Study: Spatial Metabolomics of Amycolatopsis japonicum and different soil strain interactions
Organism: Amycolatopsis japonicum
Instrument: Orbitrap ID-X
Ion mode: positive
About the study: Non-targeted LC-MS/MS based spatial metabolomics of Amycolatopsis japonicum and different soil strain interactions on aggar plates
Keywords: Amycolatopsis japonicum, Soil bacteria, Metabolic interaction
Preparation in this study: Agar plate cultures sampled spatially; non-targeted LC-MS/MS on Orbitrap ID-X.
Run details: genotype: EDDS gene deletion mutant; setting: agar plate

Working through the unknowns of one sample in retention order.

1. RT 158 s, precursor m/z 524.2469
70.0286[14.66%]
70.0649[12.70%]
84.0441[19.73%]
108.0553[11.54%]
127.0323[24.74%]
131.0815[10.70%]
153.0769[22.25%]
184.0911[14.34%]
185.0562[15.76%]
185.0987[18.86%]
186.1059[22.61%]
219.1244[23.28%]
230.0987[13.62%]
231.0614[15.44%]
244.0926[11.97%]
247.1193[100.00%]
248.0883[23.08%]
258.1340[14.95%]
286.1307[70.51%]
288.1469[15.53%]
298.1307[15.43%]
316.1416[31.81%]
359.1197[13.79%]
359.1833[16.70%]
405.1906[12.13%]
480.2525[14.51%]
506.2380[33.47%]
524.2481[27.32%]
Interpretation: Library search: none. No formula scored well. By mass alone: 153.0769 C6H9N4O+, 131.0815 C5H11N2O2+, 108.0553 C5H6N3+, 84.0441 C4H6NO+, 70.0649 C4H8N+, 70.0286 C3H4NO+. Often a marker: 84.0441 (glutamate or glutamine fragment); isomers are possible.

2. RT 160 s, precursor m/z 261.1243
70.0651[4.12%] [C4H8N+]
84.0444[60.35%] [C4H6NO+]
86.0600[4.42%] [C4H8NO+]
86.0964[100.00%] [C5H12N+]
130.0501[11.10%] [C5H8NO3+]
132.1022[22.91%]
198.1131[5.51%]
Interpretation: Likely cyclo(tyrosyl-prolyl), O=C1NC(Cc2ccc(O)cc2)C(=O)N2CCCC12 or a close isomer (C14H16N2O3, [M+H]+). Likely class: Carboxylic acids and derivatives.
Structure candidates for C14H16N2O3 [M+H]+, most likely first: cyclo(tyrosyl-prolyl), O=C1NC(Cc2ccc(O)cc2)C(=O)N2CCCC12: 71%; cyclo(Phe-4-Hyp), O=C1C(Cc2ccccc2)N=C(O)C2CC(O)CN12: 14%; cyclo(-L-Phe-D-6-Hyp), O=C1C(Cc2ccccc2)N=C(O)C2(O)CCCN12: 4%; other: 11%

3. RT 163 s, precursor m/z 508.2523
70.0649[7.04%] [C4H8N+]
84.0444[5.03%] [C4H6NO+]
84.0806[4.15%] [C5H10N+]
86.0961[9.91%] [C5H12N+]
108.0553[14.58%] [C5H6N3+]
110.0711[7.88%] [C5H8N3+]
136.0504[9.42%] [C6H6N3O+]
204.0890[4.06%]
219.1245[5.28%] [C11H15N4O+]
221.1400[13.59%] [C11H17N4O+]
231.1247[12.95%] [C12H15N4O+]
232.1329[7.42%] [C14H18NO2+]
249.1347[31.03%] [C12H17N4O2+]
260.1224[4.95%]
260.1503[7.56%] [C13H18N5O+]
272.1507[17.90%] [C14H18N5O+]
288.1462[100.00%] [C14H18N5O2+]
290.1620[24.95%] [C14H20N5O2+]
300.1461[21.28%] [C15H18N5O2+]
301.1313[5.84%]
318.1568[24.94%] [C15H20N5O3+]
343.1885[4.12%] [C17H23N6O2+]
361.1985[15.82%] [C17H25N6O3+]
389.1905[5.12%]
407.2049[11.14%]
508.2521[46.56%] [C22H34N7O7+ (precursor)]
Interpretation: Likely formula C22H33N7O7 ([M+H]+, ion C22H34N7O7+). Likely class: Polypeptides. A better scan would help confirm this.
Structure candidates for C22H33N7O7 [M+H]+, most likely first: CCC(C)C(NC(=O)CNC(=O)C1CCC(=O)N1)C(=O)NC(Cc1cnc[nH]1)C(=O)NC(C)C(=O)O (in silico): 17%; other: 83%

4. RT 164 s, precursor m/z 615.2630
110.0712[49.98%] [C5H8N3+]
156.0768[100.00%] [C6H10N3O2+]
166.0976[6.81%] [C8H12N3O+]
180.1020[4.19%] [C10H14NO2+]
184.1085[14.72%] [C8H14N3O2+]
239.1151[5.73%]
257.1250[12.56%] [C10H17N4O4+]
269.1511[8.33%] [C14H17N6+]
535.2546[13.16%]
553.2670[9.36%]
597.2575[8.43%]
Interpretation: Best ion formula, uncertain: C25H39N6O12+.

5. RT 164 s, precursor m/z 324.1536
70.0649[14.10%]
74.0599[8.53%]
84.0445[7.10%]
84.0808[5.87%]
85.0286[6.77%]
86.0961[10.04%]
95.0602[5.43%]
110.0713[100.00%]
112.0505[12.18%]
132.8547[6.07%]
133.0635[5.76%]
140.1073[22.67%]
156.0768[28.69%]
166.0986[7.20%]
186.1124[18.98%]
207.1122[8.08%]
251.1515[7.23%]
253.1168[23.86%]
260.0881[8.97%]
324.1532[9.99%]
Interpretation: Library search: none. No formula scored well. By mass alone: 156.0768 C6H10N3O2+, 140.1073 C8H14NO+, 112.0505 C4H6N3O+, 110.0713 C5H8N3+, 95.0602 C5H7N2+, 86.0961 C5H12N+, 85.0286 C4H5O2+, 84.0808 C5H10N+, 84.0445 C4H6NO+, 74.0599 C3H8NO+, 70.0649 C4H8N+. Often a marker: 110.0713 (histidine immonium); isomers are possible.

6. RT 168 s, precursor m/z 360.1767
70.0649[9.76%] [C4H8N+]
72.0806[100.00%] [C4H10N+]
84.0442[30.42%] [C4H6NO+]
84.0808[4.75%] [C5H10N+]
86.0598[6.95%] [C4H8NO+]
86.0963[62.89%] [C5H12N+]
90.0548[6.51%] [C3H8NO2+]
102.0548[10.68%] [C4H8NO2+]
110.0713[30.00%] [C5H8N3+]
114.0547[4.99%] [C5H8NO2+]
114.0913[6.66%] [C6H12NO+]
118.0863[54.00%] [C5H12NO2+]
130.0500[18.38%] [C5H8NO3+]
144.1021[6.70%] [C7H14NO2+]
156.0769[21.13%] [C6H10N3O2+]
156.1019[14.51%] [C8H14NO2+]
164.0821[18.88%] [C8H10N3O+]
172.1335[6.56%] [C9H18NO2+]
184.0972[38.57%] [C9H14NO3+]
192.0772[8.08%] [C9H10N3O2+]
199.1806[8.20%] [C11H23N2O+]
201.0873[7.12%] [C8H13N2O4+]
201.1233[7.07%] [C9H17N2O3+]
230.1028[11.82%] [C10H16NO5+]
231.1136[4.32%] [C13H15N2O2+]
247.1294[28.12%] [C10H19N2O5+]
Interpretation: Best ion formula, uncertain: C15H26N3O7+.

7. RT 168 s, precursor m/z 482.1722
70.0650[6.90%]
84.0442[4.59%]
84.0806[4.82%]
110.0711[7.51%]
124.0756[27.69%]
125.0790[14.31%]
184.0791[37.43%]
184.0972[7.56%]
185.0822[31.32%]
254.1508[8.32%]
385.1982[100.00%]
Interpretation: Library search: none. No formula scored well. By mass alone: 124.0756 C7H10NO+, 110.0711 C5H8N3+, 70.0650 C4H8N+.

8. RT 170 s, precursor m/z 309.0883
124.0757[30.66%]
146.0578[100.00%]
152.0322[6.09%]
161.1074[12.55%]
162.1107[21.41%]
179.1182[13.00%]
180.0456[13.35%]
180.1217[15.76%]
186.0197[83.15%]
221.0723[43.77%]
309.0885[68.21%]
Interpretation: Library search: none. No formula scored well. Losses from the precursor: C5H7NO3 to 180.0456. By mass alone: 124.0757 C7H10NO+.

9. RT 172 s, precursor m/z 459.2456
70.0649[16.50%] [C4H8N+]
72.0805[4.90%] [C4H10N+]
74.0596[4.29%] [C3H8NO+]
84.0442[10.00%] [C4H6NO+]
86.0962[20.84%] [C5H12N+]
88.0756[7.21%] [C4H10NO+]
110.0711[6.62%] [C5H8N3+]
126.0912[10.05%] [C7H12NO+]
130.0499[6.36%] [C5H8NO3+]
154.0863[100.00%] [C8H12NO2+]
198.1127[7.09%] [C10H16NO3+]
199.1081[17.27%] [C9H15N2O3+]
217.1187[6.92%] [C9H17N2O4+]
265.1195[5.86%]
283.1297[5.44%] [C13H19N2O5+]
310.1411[7.51%]
311.1255[6.87%]
328.1518[11.36%]
Interpretation: Likely formula C20H34N4O8 ([M+H]+, ion C20H35N4O8+). A better scan would help confirm this.

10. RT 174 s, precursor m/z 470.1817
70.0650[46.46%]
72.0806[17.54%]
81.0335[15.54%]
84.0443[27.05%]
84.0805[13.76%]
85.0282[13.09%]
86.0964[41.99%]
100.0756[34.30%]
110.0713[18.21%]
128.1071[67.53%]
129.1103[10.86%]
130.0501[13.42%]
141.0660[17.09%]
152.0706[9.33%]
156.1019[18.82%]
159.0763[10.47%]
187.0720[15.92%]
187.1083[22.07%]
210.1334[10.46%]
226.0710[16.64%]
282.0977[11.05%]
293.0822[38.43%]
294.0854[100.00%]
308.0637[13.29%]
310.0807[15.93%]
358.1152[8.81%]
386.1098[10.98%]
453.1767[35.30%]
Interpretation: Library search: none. No formula scored well. By mass alone: 159.0763 C6H11N2O3+, 156.1019 C8H14NO2+, 152.0706 C8H10NO2+, 141.0660 C6H9N2O2+, 130.0501 C5H8NO3+, 128.1071 C7H14NO+, 110.0713 C5H8N3+, 100.0756 C5H10NO+, 86.0964 C5H12N+, 85.0282 C4H5O2+, 84.0805 C5H10N+, 84.0443 C4H6NO+, 81.0335 C5H5O+, 72.0806 C4H10N+, 70.0650 C4H8N+. Often a marker: 110.0713 (histidine immonium), 86.0964 (leucine or isoleucine immonium), 84.0443 (glutamate or glutamine fragment); isomers are possible.

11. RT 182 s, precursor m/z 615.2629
110.0712[49.76%] [C5H8N3+]
156.0767[100.00%] [C6H10N3O2+]
239.1141[6.70%] [C10H15N4O3+]
251.1400[4.17%]
257.1244[13.75%] [C10H17N4O4+]
269.1497[5.31%] [C13H21N2O4+]
313.1393[4.12%] [C14H21N2O6+]
535.2513[11.12%]
553.2627[11.61%] [C24H37N6O9+ (CH2O3 lost)]
597.2527[8.14%] [C25H37N6O11+ (H2O lost)]
Interpretation: Best ion formula, uncertain: C25H39N6O12+.

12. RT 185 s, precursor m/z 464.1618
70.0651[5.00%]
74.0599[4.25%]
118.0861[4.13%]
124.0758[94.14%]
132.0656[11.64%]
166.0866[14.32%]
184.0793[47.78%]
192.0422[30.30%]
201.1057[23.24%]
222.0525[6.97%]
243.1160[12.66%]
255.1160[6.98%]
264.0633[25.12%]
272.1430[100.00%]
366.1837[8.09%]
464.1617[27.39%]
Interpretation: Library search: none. Tentative formulas, best first: C23H27N3NaO4S+ (100% of fragment height). By mass alone: 166.0866 C9H12NO2+, 132.0656 C5H10NO3+, 124.0758 C7H10NO+, 70.0651 C4H8N+.

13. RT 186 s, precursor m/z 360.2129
69.0702[5.13%] [C5H9+]
70.0653[5.58%] [C4H8N+]
72.0811[50.29%] [C4H10N+]
84.0448[16.97%] [C4H6NO+]
86.0968[100.00%] [C5H12N+]
102.0554[4.02%] [C4H8NO2+]
128.1078[43.31%] [C7H14NO+]
130.0508[22.83%] [C5H8NO3+]
132.1028[42.26%] [C6H14NO2+]
134.0457[8.80%]
148.0616[13.79%]
170.0463[14.36%]
187.0727[5.28%]
198.1141[9.78%]
205.0836[17.47%]
244.1199[7.50%]
261.1469[26.59%] [C14H19N3O2+•]
Interpretation: Likely formula C16H29N3O6 ([M+H]+, ion C16H30N3O6+). A better scan would help confirm this.

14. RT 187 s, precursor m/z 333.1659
68.0493[9.80%] [C4H6N+]
70.0649[27.39%] [C4H8N+]
72.0805[16.58%] [C4H10N+]
74.0597[9.39%] [C3H8NO+]
84.0442[63.77%] [C4H6NO+]
84.0806[10.53%] [C5H10N+]
85.0477[17.77%]
86.0600[8.62%] [C4H8NO+]
86.0962[100.00%] [C5H12N+]
87.0996[42.09%]
98.0601[11.08%] [C5H8NO+]
110.0717[8.75%]
114.0549[44.65%] [C5H8NO2+]
115.0583[19.03%]
115.0756[12.89%] [C6H11O2+]
120.0807[10.72%] [C8H10N+]
128.0706[10.42%] [C6H10NO2+]
130.0491[12.35%] [C5H8NO3+]
130.0867[12.26%] [C6H12NO2+]
132.1018[30.57%] [C6H14NO2+]
133.1050[18.09%]
142.0498[42.58%] [C6H8NO3+]
143.0533[31.67%]
156.0653[22.31%] [C7H10NO3+]
157.0684[13.33%]
198.1121[10.03%] [C10H16NO3+]
199.1160[17.66%]
245.1216[18.24%]
Interpretation: Best ion formula, uncertain: C14H25N2O7+.

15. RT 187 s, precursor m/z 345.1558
70.0286[6.02%] [C3H4NO+]
70.0650[12.45%] [C4H8N+]
72.0808[13.93%] [C4H10N+]
74.0601[7.38%] [C3H8NO+]
83.0601[11.57%] [C4H7N2+]
84.0441[15.82%] [C4H6NO+]
84.0806[12.10%] [C5H10N+]
86.0963[34.23%] [C5H12N+]
95.0602[9.81%] [C5H7N2+]
100.0389[7.77%] [C4H6NO2+]
110.0711[100.00%] [C5H8N3+]
113.0707[13.62%] [C5H9N2O+]
124.0757[9.17%] [C7H10NO+]
128.1065[6.35%] [C7H14NO+]
130.0500[6.73%] [C5H8NO3+]
132.1021[7.09%] [C6H14NO2+]
136.0759[10.51%] [C8H10NO+]
141.0658[9.10%] [C6H9N2O2+]
146.0601[7.29%] [C9H8NO+]
151.0759[6.14%] [C9H11O2+]
152.0817[67.33%] [C7H10N3O+]
159.0765[13.02%] [C6H11N2O3+]
159.0910[9.89%] [C10H11N2+]
180.0767[18.14%] [C8H10N3O2+]
188.0709[19.02%] [C11H10NO2+]
345.1539[16.04%] [C17H21N4O4+ (precursor)]
Interpretation: Likely formula C17H20N4O4 ([M+H]+, ion C17H21N4O4+). Likely class: Carboxylic acids and derivatives.
Structure candidates for C17H20N4O4 [M+H]+, most likely first: CC(=O)NC(Cc1cnc[nH]1)C(=O)NC(Cc1ccccc1)C(=O)O: 38%; other: 62%
